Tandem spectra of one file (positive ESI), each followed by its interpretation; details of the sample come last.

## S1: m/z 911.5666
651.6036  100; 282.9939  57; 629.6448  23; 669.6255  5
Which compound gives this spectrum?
C47H85NaO13P+; most likely C47H85O13P as [M+Na]+. No structure assigned. A better scan would help confirm this. Estimated probability 0.76. RT = 18.3 min

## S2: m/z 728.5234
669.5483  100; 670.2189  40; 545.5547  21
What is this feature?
Ion formula probably C38H76NNaO8P+. A better scan would help confirm this. RT = 18.3 min

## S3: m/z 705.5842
184.0521  100 [C12H8O2+•]; 185.0532  31; 687.6161  15; 186.0609  10
Best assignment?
Ion formula probably C47H77O4+. RT = 18.6 min

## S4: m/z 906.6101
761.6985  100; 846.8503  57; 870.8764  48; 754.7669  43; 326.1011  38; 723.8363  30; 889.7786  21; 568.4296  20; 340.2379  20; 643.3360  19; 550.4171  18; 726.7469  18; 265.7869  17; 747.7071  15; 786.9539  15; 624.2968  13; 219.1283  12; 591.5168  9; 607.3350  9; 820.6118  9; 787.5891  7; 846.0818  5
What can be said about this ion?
Ion formula probably C47H89NO13P+. Some main peaks are unassigned, so the spectrum may be mixed. RT = 18.6 min

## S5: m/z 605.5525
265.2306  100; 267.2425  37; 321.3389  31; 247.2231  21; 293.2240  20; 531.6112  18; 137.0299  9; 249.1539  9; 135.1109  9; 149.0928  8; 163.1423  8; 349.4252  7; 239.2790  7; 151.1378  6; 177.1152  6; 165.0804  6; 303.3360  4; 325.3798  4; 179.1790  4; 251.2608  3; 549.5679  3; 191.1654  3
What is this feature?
Ion formula C39H73O4+; adduct and structure open. A better scan would help confirm this. Some main peaks are unassigned, so the spectrum may be mixed. RT = 18.7 min

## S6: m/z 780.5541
146.9825  100 [C2H5NaO4P+]; 597.4885  64; 575.5063  42 [C37H67O4+]; 721.4811  17 [C39H71NaO8P+ loss of C3H9N]; 780.5552  6 [C42H80NNaO8P+ precursor]; 439.2241  5 [C21H37NaO6P+]
Which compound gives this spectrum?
C42H80NNaO8P+; most likely C42H80NO8P as [M+Na]+. No structure assigned. Class: Glycerophospholipids. Estimated probability 0.83. RT = 18.8 min

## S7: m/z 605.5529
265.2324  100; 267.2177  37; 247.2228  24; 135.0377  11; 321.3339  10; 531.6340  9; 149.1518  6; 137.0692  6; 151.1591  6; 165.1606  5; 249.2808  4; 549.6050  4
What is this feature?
Ion formula probably C39H73O4+. A better scan would help confirm this. Some main peaks are unassigned, so the spectrum may be mixed. RT = 19.0 min

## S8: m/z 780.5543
146.9827  100 [C2H5NaO4P+]; 597.4890  85; 575.5069  44 [C37H67O4+]; 721.4822  26 [C39H71NaO8P+ loss of C3H9N]; 780.5560  11 [C42H80NNaO8P+ precursor]; 465.2404  3
Best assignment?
C42H80NNaO8P+; most likely C42H80NO8P as [M+Na]+. No structure assigned. Class: Glycerophospholipids. Estimated probability 0.83. RT = 19.1 min

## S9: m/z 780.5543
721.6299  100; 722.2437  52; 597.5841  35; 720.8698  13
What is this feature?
Ion formula C42H80NNaO8P+; adduct and structure open. A better scan would help confirm this. Some main peaks are unassigned, so the spectrum may be mixed. RT = 19.1 min

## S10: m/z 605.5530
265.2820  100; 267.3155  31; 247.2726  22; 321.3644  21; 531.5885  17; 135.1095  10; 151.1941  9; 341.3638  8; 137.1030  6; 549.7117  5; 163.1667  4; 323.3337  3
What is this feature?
Ion formula C39H73O4+; adduct and structure open. A better scan would help confirm this. Some main peaks are unassigned, so the spectrum may be mixed. RT = 19.2 min

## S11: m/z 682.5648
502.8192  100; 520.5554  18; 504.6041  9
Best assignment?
Ion formula C40H76NO7+; adduct and structure open. A better scan would help confirm this. Some main peaks are unassigned, so the spectrum may be mixed. RT = 19.2 min

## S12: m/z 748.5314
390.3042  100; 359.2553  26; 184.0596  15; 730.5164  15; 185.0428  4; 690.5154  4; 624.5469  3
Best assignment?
Ion formula probably C43H75NO7P+. RT = 19.2 min

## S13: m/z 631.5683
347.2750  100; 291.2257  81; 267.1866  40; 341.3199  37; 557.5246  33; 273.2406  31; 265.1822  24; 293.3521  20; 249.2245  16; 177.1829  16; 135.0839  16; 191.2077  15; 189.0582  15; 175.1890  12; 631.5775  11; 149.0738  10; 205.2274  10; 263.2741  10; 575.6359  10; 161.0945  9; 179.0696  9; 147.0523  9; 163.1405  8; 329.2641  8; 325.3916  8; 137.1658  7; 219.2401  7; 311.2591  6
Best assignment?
Ion formula probably C41H75O4+. A better scan would help confirm this. Some main peaks are unassigned, so the spectrum may be mixed. RT = 19.3 min

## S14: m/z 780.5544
146.9825  100 [C2H5NaO4P+]; 597.4883  82; 575.5063  42 [C37H67O4+]; 721.4811  25 [C39H71NaO8P+ loss of C3H9N]; 184.0742  17; 780.5558  10 [C42H80NNaO8P+ precursor]; 465.2403  3
Annotation?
C42H80NNaO8P+; most likely C42H80NO8P as [M+Na]+. No structure assigned. Estimated probability 0.83. RT = 19.3 min

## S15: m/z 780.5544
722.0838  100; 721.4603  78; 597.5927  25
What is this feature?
Ion formula C42H80NNaO8P+; adduct and structure open. A better scan would help confirm this. RT = 19.3 min

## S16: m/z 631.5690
631.5693  100 [C41H75O4+ precursor]; 95.0860  50 [C7H11+]; 109.1017  36 [C8H13+]; 97.1017  22 [C7H13+]; 123.1174  19 [C9H15+]; 267.2695  9 [C18H35O+]; 291.2699  9 [C20H35O+]; 121.1018  9 [C9H13+]; 111.1174  8 [C8H15+]; 135.1176  7 [C10H15+]; 137.1331  7 [C10H17+]; 93.0703  6 [C7H9+]; 273.2596  6 [C20H33+]; 161.1333  6 [C12H17+]; 147.1176  5 [C11H15+]; 107.0861  5 [C8H11+]; 139.1124  5 [C9H15O+]; 165.1647  5 [C12H21+]; 133.1018  5 [C10H13+]; 113.0966  4 [C7H13O+]; 105.0703  4 [C8H9+]; 149.1331  4 [C11H17+]; 119.0861  4 [C9H11+]; 175.1491  3 [C13H19+]; 151.1490  3 [C11H19+]; 91.0547  3 [C7H7+]; 163.1489  3 [C12H19+]; 177.1646  2 [C13H21+]
Best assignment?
C41H75O4+; most likely C41H76O5 as [M+H-H2O]+. No structure assigned. Class: Glycerolipids. Estimated probability 0.88. RT = 19.4 min

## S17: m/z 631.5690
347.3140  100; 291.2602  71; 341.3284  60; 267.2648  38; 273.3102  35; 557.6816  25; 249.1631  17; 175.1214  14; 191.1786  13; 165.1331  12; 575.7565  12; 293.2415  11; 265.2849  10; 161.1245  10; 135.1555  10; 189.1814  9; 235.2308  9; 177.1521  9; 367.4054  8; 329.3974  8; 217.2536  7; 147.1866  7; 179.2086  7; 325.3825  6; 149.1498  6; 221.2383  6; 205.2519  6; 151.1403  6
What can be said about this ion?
Ion formula probably C41H75O4+. A better scan would help confirm this. Some main peaks are unassigned, so the spectrum may be mixed. RT = 19.4 min

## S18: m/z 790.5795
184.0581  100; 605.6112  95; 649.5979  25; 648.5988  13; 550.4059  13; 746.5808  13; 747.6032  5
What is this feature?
Ion formula probably C46H81NO7P+. A better scan would help confirm this. RT = 19.4 min

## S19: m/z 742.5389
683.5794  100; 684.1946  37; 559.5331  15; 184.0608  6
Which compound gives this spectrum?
Ion formula probably C39H78NNaO8P+. A better scan would help confirm this. Some main peaks are unassigned, so the spectrum may be mixed. RT = 19.5 min

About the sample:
Species: Homo sapiens
Acquired on: LTQ Orbitrap Velos
Study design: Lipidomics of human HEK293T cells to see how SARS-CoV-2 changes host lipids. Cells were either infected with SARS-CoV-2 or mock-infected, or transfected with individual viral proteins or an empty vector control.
Time: 48 h
Treatment: viral protein NSP7 plasmid
Strain: HEK293T
Material: cells
Data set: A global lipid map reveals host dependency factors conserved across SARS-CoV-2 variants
